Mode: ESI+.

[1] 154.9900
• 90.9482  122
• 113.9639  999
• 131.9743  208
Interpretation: Reads as iron adduct ion (FeC4H7N2O+). Eluted at 3.3 min.

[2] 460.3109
• 87.0446  76 "C4H7O2+"
• 89.0602  999 "C4H9O2+"
• 94.0077  31
• 100.9331  29
• 133.0860  777 "C6H13O3+"
• 177.1120  217 "C8H17O4+"
• 221.1374  41
• 283.1741  35
• 371.2280  39
• 415.2535  491 "C18H39O10+ loss of C2H7N"
• 460.3127  195 "C20H46NO10+ (precursor)"
Interpretation: Tentatively PEG-10EO, CCOCCOCCOCCOCCOCCOCCOCCOCCOCCO (C20H42O10, [M+NH4]+). Likely class: Organooxygen compounds. Eluted at 3.3 min.
Candidates for C20H42O10 [M+NH4]+, with the chance of each: PEG-10EO, CCOCCOCCOCCOCCOCCOCCOCCOCCOCCO: 0.54; not listed: 0.46

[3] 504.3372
• 87.0445  83 "C4H7O2+"
• 89.0602  999 "C4H9O2+"
• 125.8839  22
• 131.0704  37
• 133.0860  807 "C6H13O3+"
• 175.0966  34
• 177.1124  185 "C8H17O4+"
• 221.1387  56 "C10H21O5+"
• 283.1771  28
• 323.2746  27
• 327.2010  27
• 361.2346  24
• 371.2252  46
• 459.2794  329 "C20H43O11+ loss of C2H7N"
• 504.3373  224 "C22H50NO11+ (precursor)"
Interpretation: Tentatively CCOCCOCCOCCOCCOCCOCCOCCOCCOCCOCCO (C22H46O11, [M+NH4]+). Likely class: Organooxygen compounds. Eluted at 3.4 min.
Candidates for C22H46O11 [M+NH4]+, with the chance of each: CCOCCOCCOCCOCCOCCOCCOCCOCCOCCOCCO: 0.64; OCCOCCOCCOCCOCCCCOCCOCCOCCOCCOCCO: 0.03; not listed: 0.33

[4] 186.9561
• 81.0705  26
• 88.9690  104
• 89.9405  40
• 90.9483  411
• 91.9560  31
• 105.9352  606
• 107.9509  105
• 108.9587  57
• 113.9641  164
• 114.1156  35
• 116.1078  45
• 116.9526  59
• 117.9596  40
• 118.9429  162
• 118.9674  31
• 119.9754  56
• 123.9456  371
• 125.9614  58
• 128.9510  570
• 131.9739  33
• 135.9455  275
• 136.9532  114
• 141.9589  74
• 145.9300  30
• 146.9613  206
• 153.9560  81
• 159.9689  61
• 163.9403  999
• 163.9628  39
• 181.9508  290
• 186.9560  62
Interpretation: Reads as inorganic or metal-containing ion. Eluted at 3.5 min.

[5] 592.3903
• 87.0447  102 "C4H7O2+"
• 89.0602  999 "C4H9O2+"
• 131.0704  35
• 133.0860  771 "C6H13O3+"
• 175.0959  28
• 177.1120  199 "C8H17O4+"
• 213.1224  23
• 221.1375  33
• 224.9218  22
• 283.8675  21
• 327.2032  23
• 547.3296  156
• 589.5060  25
• 592.3907  137 "C26H58NO13+ (precursor)"
Interpretation: Ion C26H58NO13+, likely [M+NH4]+ of C26H54O13; structure open. Likely class: Organooxygen compounds. Eluted at 3.6 min.
Candidates for C26H54O13 [M+NH4]+, with the chance of each: CCOCCOCCOCCOCCOCCOCCOCCOCCOCCOCCOCCOCCO: 0.43; OCCOCCOCCOCCOCCOCCCCOCCOCCOCCOCCOCCOCCO: 0.05; not listed: 0.52

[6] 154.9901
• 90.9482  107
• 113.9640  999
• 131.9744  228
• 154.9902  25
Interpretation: Reads as inorganic or metal-containing ion. Eluted at 3.7 min.

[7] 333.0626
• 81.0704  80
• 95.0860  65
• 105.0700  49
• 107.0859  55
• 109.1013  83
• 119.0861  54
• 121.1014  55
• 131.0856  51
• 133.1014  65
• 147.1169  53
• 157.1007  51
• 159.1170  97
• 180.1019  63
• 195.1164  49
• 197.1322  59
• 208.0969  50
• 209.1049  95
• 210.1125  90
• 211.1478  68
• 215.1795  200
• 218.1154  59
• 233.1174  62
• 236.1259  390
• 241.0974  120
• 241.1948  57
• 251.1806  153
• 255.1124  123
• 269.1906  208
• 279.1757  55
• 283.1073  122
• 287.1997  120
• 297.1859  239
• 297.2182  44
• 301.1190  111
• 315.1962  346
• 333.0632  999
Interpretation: Ion formula C12H14N4NaO4S+; adduct and structure open. Another ion of the same compound would help confirm this. Some main peaks are unassigned, so the spectrum may be mixed. Eluted at 3.9 min.

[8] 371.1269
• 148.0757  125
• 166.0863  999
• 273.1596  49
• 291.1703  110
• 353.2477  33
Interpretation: Mass differences fit SO3 to 291.1703. Candidate ion formulas, none certain: C16H23N2O6S+ (93% of fragment height); C19H20ClN4O2+ (70% of fragment height). Top candidate: [M+H]+ of C16H22N2O6S. Under C16H23N2O6S+: assigned ions: 291.1703 C16H23N2O3+, 273.1596 C16H21N2O2+, 166.0863 C9H12NO2+, 148.0757 C9H10NO+. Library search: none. Eluted at 3.9 min.

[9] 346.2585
• 91.9872  38
• 94.1250  39
• 94.9073  39
• 99.0810  64 "C6H11O+"
• 103.8516  38
• 127.1041  37
• 139.1120  126 "C9H15O+"
• 142.1227  99 "C8H16NO+"
• 155.1066  239 "C9H15O2+ loss of C9H21NO3"
• 160.1330  296 "C8H18NO2+ loss of C10H18O3"
• 167.1987  35
• 173.1176  290 "C9H17O3+ loss of C9H19NO2"
• 193.1216  41
• 196.1334  114
• 203.1266  75
• 211.1333  216
• 214.1437  53 "C11H20NO3+ loss of C7H16O2"
• 232.1541  216 "C11H22NO4+ loss of C7H14O"
• 293.2110  102 "C18H29O3+ loss of 2 H2O + NH3"
• 311.2234  57
• 346.2592  999 "C18H36NO5+ (precursor)"
Interpretation: Ion C18H36NO5+, likely [M+H]+ of C18H35NO5; structure open. Eluted at 4.0 min.

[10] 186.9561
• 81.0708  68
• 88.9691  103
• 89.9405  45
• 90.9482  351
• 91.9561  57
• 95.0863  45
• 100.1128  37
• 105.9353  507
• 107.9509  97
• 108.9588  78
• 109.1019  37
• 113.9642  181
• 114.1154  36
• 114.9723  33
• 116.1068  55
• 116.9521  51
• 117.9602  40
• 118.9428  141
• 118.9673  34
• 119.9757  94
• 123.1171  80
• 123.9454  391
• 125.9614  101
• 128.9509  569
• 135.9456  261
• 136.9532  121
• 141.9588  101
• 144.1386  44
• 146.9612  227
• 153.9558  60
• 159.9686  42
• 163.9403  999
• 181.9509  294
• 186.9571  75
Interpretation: Reads as inorganic or metal-containing ion. Eluted at 4.0 min.

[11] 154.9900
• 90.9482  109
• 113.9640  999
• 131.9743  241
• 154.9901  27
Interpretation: Reads as inorganic or metal-containing ion. Eluted at 4.1 min.

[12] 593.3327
• 180.1019  20
• 271.1439  37
• 285.1596  73 "C17H21N2O2+"
• 325.1547  20
• 343.1652  424 "C19H23N2O4+"
• 344.1729  999 "C19H24N2O4+•"
• 468.2490  151 "C26H34N3O5+ loss of C7H11NO"
• 469.2569  67
• 593.3332  554 "C33H45N4O6+ (precursor)"
Interpretation: Ion C33H45N4O6+, likely [M+H]+ of C33H44N4O6; structure open. Likely class: Tetrapyrroles and derivatives. Eluted at 4.1 min.
Candidates for C33H44N4O6 [M+H]+, with the chance of each: CCC1=C(C)C(Cc2[nH]c(C=C3N=C(CC4NC(=O)C(C)C4CC)C(C)=C3CCC(=O)O)c(CCC(=O)O)c2C)NC1=O (in silico): 0.16; not listed: 0.84

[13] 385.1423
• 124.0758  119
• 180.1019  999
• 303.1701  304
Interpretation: Candidate ion formulas, none certain: C17H25N2O6S+ (95% of fragment height). Top candidate: [M+H]+ of C17H24N2O6S. Under C17H25N2O6S+: fragments: 303.1701 C17H23N2O3+, 180.1019 C10H14NO2+, 124.0758 C7H10NO+. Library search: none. Eluted at 4.1 min.

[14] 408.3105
• 81.0704  32 "C6H9+"
• 95.0860  24 "C7H11+"
• 105.0705  22 "C8H9+"
• 107.0861  22 "C8H11+"
• 109.1016  30 "C8H13+"
• 119.0859  27 "C9H11+"
• 131.0851  21 "C10H11+"
• 133.1016  21 "C10H13+"
• 135.1169  23 "C10H15+"
• 145.1011  32 "C11H13+"
• 147.1165  43 "C11H15+"
• 149.1320  24 "C11H17+"
• 157.1015  26 "C12H13+"
• 159.1170  90 "C12H15+"
• 161.1327  41 "C12H17+"
• 169.0869  15
• 173.1326  33 "C13H17+"
• 175.1482  31 "C13H19+"
• 185.1324  18 "C14H17+"
• 187.1481  21 "C14H19+"
• 193.1227  18 "C12H17O2+"
• 195.1375  16
• 199.1477  18 "C15H19+"
• 207.1380  20 "C13H19O2+"
• 211.1481  21 "C16H19+ loss of C8H23NO4"
• 213.1644  29 "C16H21+ loss of C8H21NO4"
• 227.1777  16
• 326.1566  18
• 336.2402  24
• 337.2523  39 "C24H33O+ loss of H9NO3"
• 354.2507  83
• 355.2629  172 "C24H35O2+ loss of 2 H2O + NH3"
• 372.2957  138
• 373.2739  20 "C24H37O3+ loss of H2O + NH3"
• 390.3011  410 "C24H40NO3+ loss of H2O"
• 408.3111  999 "C24H42NO4+ (precursor)"
Interpretation: Ion C24H42NO4+, likely [M+H]+ of C24H41NO4; structure open. Likely class: Steroids and steroid derivatives. Eluted at 4.2 min.
Candidates for C24H41NO4 [M+H]+, with the chance of each: CC(CCC(=O)O)C1CCC2C3CC(N)C4(O)CC(O)CCC4(C)C3CCC12C: 0.19; CC(CCC(=O)O)C1CCC2C3C(N)C(O)C4CC(O)CCC4(C)C3CCC12C (in silico): 0.07; CC(CCC(=O)O)C1CCC2C3C(O)CC4CC(O)CCC4(C)C3(N)CCC12C: 0.04; not listed: 0.70

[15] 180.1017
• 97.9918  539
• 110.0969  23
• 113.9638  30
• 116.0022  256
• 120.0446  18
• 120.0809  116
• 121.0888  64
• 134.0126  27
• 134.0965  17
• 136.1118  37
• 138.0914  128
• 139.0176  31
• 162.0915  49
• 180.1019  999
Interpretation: Tentative composition C10H14NO2+. Eluted at 4.2 min.

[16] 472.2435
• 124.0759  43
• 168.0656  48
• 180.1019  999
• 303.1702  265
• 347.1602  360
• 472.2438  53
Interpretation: Candidate ion formulas, none certain: C25H34N3O6+ (100% of fragment height). Top candidate: [M+H]+ of C25H33N3O6. Under C25H34N3O6+: fragment formulas: 347.1602 C18H23N2O5+, 303.1702 C17H23N2O3+, 180.1019 C10H14NO2+, 168.0656 C8H10NO3+, 124.0759 C7H10NO+. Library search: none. Eluted at 4.2 min.

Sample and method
Species: Mus musculus
MS platform: Q Exactive
Preparation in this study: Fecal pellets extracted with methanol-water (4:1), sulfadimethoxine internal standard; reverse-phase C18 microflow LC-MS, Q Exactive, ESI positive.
Time: day 54
Extract: methanol-water (4:1)
Material: feces
Treatment: normal diet (control)
Method: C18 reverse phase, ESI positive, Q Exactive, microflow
Health: healthy
Data set: 09182020 Mouse diet study microflow
Keywords: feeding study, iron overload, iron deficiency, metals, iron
